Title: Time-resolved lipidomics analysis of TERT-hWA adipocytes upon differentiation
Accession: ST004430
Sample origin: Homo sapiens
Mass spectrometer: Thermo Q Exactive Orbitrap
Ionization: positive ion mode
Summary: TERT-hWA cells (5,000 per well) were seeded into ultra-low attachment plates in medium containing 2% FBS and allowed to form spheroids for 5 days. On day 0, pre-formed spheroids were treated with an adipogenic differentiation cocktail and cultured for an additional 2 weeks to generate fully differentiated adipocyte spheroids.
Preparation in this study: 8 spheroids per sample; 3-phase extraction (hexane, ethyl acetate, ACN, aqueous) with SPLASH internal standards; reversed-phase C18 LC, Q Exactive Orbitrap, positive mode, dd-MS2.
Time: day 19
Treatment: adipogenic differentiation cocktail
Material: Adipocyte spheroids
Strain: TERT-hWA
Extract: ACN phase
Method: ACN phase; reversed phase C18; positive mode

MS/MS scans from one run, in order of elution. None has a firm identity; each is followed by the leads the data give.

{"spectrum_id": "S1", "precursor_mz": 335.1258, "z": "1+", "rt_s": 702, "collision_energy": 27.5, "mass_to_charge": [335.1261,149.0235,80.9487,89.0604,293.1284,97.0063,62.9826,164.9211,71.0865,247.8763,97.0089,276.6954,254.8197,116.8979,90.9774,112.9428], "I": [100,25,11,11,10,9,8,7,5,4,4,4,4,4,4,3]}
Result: Composition C19H20NaO4+; not identified further. Another ion of the same compound would help confirm this.

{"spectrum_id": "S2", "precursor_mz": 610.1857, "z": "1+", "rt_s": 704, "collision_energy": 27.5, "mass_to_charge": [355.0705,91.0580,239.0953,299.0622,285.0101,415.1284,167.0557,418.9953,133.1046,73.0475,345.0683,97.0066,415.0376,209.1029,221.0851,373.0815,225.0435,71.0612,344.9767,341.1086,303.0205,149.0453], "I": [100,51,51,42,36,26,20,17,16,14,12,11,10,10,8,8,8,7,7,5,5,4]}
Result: Likely siloxane background ion. (p = 0.95)

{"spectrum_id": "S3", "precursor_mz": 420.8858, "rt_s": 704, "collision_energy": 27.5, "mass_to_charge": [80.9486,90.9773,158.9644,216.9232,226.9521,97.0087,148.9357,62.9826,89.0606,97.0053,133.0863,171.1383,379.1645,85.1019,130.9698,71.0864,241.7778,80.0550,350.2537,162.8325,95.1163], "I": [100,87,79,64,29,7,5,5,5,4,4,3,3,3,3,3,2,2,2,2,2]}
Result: Likely inorganic or metal-containing ion. (p = 0.80)
